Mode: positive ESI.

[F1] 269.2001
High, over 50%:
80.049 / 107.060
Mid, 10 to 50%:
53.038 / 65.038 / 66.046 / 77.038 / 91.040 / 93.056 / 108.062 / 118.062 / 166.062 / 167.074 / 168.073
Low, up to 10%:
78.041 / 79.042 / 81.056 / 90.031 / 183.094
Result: Likely 6PPD, CC(C)CC(C)Nc1ccc(Nc2ccccc2)cc1 (C18H24N2, [M+H]+). Class: Organonitrogen compounds. (p = 0.88). RT 109 s.
Candidates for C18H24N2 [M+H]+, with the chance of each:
6PPD, CC(C)CC(C)Nc1ccc(Nc2ccccc2)cc1: 0.88
4-N-hexan-2-yl-1-N-phenylbenzene-1,4-diamine, CCCCC(C)Nc1ccc(Nc2ccccc2)cc1: 0.04
something else: 0.08
Annotated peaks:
m/z 107.060 C6H7N2+
m/z 80.049 C5H6N+
m/z 77.038 C6H5+ phenyl
m/z 65.038 C5H5+
m/z 53.038 C4H5+

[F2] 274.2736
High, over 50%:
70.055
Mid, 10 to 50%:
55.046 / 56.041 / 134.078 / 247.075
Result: Ion formula probably C16H36NO2+. Some main peaks are unassigned, so the spectrum may be mixed. RT 115 s.

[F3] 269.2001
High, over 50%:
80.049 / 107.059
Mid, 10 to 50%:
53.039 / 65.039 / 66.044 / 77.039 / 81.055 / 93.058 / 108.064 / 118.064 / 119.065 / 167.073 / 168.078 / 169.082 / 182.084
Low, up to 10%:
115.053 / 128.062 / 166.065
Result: Ion C18H25N2+, likely [M+H]+ of C18H24N2; structure open. This scan alone may not settle the call. (p = 0.93). RT 110 s.
Candidates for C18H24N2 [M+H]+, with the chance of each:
6PPD, CC(C)CC(C)Nc1ccc(Nc2ccccc2)cc1: 0.22
4-N-hexan-2-yl-1-N-phenylbenzene-1,4-diamine, CCCCC(C)Nc1ccc(Nc2ccccc2)cc1: 0.11
something else: 0.67
Annotated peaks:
m/z 118.064 C8H8N+
m/z 115.053 C9H7+
m/z 107.059 C6H7N2+
m/z 80.049 C5H6N+
m/z 77.039 C6H5+
m/z 65.039 C5H5+
m/z 53.039 C4H5+

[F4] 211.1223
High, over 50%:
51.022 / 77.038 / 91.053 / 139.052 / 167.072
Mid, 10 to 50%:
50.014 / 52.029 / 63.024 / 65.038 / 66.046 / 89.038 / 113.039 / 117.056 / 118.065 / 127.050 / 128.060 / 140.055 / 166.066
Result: Ion C14H15N2+, likely [M+H]+ of C14H14N2; structure open. (p = 0.88). RT 111 s.
Candidates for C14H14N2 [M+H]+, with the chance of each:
N,N-diphenylaziridin-1-amine, c1ccc(N(c2ccccc2)N2CC2)cc1: 0.07
2-ethenyl-1,1-diphenylhydrazine, C=CNN(c1ccccc1)c1ccccc1: 0.05
something else: 0.88
Annotated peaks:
m/z 166.066 C12H8N+ loss of C2H7N
m/z 118.065 C8H8N+ loss of C6H7N
m/z 113.039 C9H5+ loss of C5H10N2
m/z 91.053 C7H7+
m/z 89.038 C7H5+
m/z 77.038 C6H5+
m/z 65.038 C5H5+
m/z 63.024 C5H3+
m/z 51.022 C4H3+

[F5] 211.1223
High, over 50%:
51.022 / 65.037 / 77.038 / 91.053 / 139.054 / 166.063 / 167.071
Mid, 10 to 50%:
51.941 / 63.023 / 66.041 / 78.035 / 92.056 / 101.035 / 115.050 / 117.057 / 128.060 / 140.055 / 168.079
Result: Ion C14H15N2+, likely [M+H]+ of C14H14N2; structure open. (p = 0.87). RT 107 s.
Candidates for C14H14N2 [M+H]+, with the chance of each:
N,N-diphenylaziridin-1-amine, c1ccc(N(c2ccccc2)N2CC2)cc1: 0.07
2-ethenyl-1,1-diphenylhydrazine, C=CNN(c1ccccc1)c1ccccc1: 0.05
something else: 0.88
Annotated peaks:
m/z 168.079 C12H10N+ loss of C2H5N
m/z 139.054 C11H7+ loss of C3H8N2
m/z 91.053 C7H7+
m/z 78.035 C5H4N+
m/z 77.038 C6H5+
m/z 65.037 C5H5+
m/z 63.023 C5H3+
m/z 51.022 C4H3+

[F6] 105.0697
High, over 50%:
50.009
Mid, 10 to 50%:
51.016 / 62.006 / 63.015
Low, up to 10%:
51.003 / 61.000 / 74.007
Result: Composition C8H9+; not identified further. Some main peaks are unassigned, so the spectrum may be mixed. RT 116 s.

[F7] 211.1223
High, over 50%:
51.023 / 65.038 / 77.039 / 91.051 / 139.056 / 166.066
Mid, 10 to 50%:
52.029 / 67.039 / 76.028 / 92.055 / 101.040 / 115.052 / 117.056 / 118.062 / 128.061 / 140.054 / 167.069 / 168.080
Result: Ion C14H15N2+, likely [M+H]+ of C14H14N2; structure open. (p = 0.88). RT 109 s.
Candidates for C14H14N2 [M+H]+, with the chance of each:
N,N-diphenylaziridin-1-amine, c1ccc(N(c2ccccc2)N2CC2)cc1: 0.07
2-ethenyl-1,1-diphenylhydrazine, C=CNN(c1ccccc1)c1ccccc1: 0.05
something else: 0.88
Annotated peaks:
m/z 168.080 C12H10N+ loss of C2H5N
m/z 166.066 C12H8N+ loss of C2H7N
m/z 115.052 C9H7+ loss of C5H8N2
m/z 101.040 C8H5+
m/z 77.039 C6H5+
m/z 65.038 C5H5+
m/z 51.023 C4H3+

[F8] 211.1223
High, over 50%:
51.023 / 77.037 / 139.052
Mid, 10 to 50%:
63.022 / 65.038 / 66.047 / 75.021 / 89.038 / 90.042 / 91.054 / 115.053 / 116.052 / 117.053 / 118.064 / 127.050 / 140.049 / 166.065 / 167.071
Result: Ion C14H15N2+, likely [M+H]+ of C14H14N2; structure open. (p = 0.88). RT 111 s.
Candidates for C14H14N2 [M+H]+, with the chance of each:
N,N-diphenylaziridin-1-amine, c1ccc(N(c2ccccc2)N2CC2)cc1: 0.07
2-ethenyl-1,1-diphenylhydrazine, C=CNN(c1ccccc1)c1ccccc1: 0.05
something else: 0.88
Annotated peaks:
m/z 166.065 C12H8N+ loss of C2H7N
m/z 140.049 C10H6N+ loss of C4H9N
m/z 118.064 C8H8N+ loss of C6H7N
m/z 115.053 C9H7+ loss of C5H8N2
m/z 91.054 C7H7+
m/z 89.038 C7H5+
m/z 77.037 C6H5+
m/z 65.038 C5H5+
m/z 63.022 C5H3+
m/z 51.023 C4H3+

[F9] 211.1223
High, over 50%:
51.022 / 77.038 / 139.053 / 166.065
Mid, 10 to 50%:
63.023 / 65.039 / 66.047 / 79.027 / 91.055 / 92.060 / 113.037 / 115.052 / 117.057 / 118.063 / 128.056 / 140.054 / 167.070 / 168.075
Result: Ion C14H15N2+, likely [M+H]+ of C14H14N2; structure open. (p = 0.88). RT 110 s.
Candidates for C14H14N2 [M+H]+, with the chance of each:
N,N-diphenylaziridin-1-amine, c1ccc(N(c2ccccc2)N2CC2)cc1: 0.07
2-ethenyl-1,1-diphenylhydrazine, C=CNN(c1ccccc1)c1ccccc1: 0.05
something else: 0.88
Annotated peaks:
m/z 166.065 C12H8N+ loss of C2H7N
m/z 139.053 C11H7+ loss of C3H8N2
m/z 118.063 C8H8N+ loss of C6H7N
m/z 113.037 C9H5+ loss of C5H10N2
m/z 91.055 C7H7+
m/z 77.038 C6H5+
m/z 65.039 C5H5+
m/z 63.023 C5H3+
m/z 51.022 C4H3+

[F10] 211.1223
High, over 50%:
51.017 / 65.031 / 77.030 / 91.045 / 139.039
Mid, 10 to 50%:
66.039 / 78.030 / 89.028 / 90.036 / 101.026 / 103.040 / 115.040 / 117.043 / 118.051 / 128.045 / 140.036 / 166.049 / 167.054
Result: Ion formula probably C14H15N2+. This scan alone may not settle the call. Some main peaks are unassigned, so the spectrum may be mixed. RT 111 s.

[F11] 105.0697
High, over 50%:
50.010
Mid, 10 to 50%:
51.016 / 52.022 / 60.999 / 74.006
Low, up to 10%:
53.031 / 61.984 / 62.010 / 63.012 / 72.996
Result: Composition C8H9+; not identified further. Some main peaks are unassigned, so the spectrum may be mixed. RT 116 s.

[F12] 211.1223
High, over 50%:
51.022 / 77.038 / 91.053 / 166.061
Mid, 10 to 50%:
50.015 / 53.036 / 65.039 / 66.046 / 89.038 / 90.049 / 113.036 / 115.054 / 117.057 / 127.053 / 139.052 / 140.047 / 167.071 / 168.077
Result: Ion C14H15N2+, likely [M+H]+ of C14H14N2; structure open. (p = 0.87). RT 109 s.
Candidates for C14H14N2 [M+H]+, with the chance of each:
N,N-diphenylaziridin-1-amine, c1ccc(N(c2ccccc2)N2CC2)cc1: 0.07
2-ethenyl-1,1-diphenylhydrazine, C=CNN(c1ccccc1)c1ccccc1: 0.05
something else: 0.88
Annotated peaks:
m/z 127.053 C10H7+ loss of C4H8N2
m/z 115.054 C9H7+ loss of C5H8N2
m/z 91.053 C7H7+
m/z 89.038 C7H5+
m/z 77.038 C6H5+
m/z 65.039 C5H5+
m/z 51.022 C4H3+

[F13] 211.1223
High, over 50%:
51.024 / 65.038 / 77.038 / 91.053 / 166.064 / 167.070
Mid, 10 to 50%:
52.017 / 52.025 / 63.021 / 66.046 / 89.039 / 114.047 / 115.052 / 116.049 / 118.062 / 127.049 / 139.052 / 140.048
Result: Ion C14H15N2+, likely [M+H]+ of C14H14N2; structure open. (p = 0.88). RT 108 s.
Candidates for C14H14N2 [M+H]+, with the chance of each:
N,N-diphenylaziridin-1-amine, c1ccc(N(c2ccccc2)N2CC2)cc1: 0.07
2-ethenyl-1,1-diphenylhydrazine, C=CNN(c1ccccc1)c1ccccc1: 0.05
something else: 0.88
Annotated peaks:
m/z 166.064 C12H8N+ loss of C2H7N
m/z 140.048 C10H6N+ loss of C4H9N
m/z 139.052 C11H7+ loss of C3H8N2
m/z 116.049 C8H6N+ loss of C6H9N
m/z 91.053 C7H7+
m/z 89.039 C7H5+
m/z 77.038 C6H5+
m/z 65.038 C5H5+
m/z 63.021 C5H3+
m/z 52.017 C3H2N+
m/z 51.024 C4H3+

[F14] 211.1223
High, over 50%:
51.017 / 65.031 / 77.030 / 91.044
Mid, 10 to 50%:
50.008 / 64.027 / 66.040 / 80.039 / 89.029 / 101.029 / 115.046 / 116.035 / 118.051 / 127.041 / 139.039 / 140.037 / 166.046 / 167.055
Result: Ion formula probably C14H15N2+. This scan alone may not settle the call. Some main peaks are unassigned, so the spectrum may be mixed. RT 112 s.

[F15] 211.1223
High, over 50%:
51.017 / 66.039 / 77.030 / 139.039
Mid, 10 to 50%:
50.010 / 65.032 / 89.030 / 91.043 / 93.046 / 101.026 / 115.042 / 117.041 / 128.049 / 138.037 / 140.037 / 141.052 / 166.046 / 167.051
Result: Ion formula probably C14H15N2+. This scan alone may not settle the call. Some main peaks are unassigned, so the spectrum may be mixed. RT 112 s.

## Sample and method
Organism or sample type: Antarctic bacteria
MS platform: Agilent QTOF
Preparation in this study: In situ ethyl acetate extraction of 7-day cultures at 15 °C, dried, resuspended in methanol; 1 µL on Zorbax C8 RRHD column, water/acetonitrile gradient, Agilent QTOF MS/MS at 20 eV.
Medium: ISP4
Dataset: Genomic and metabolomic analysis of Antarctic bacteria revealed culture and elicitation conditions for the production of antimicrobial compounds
Keywords: Metabolome, Antarctic, Bacteria
Repository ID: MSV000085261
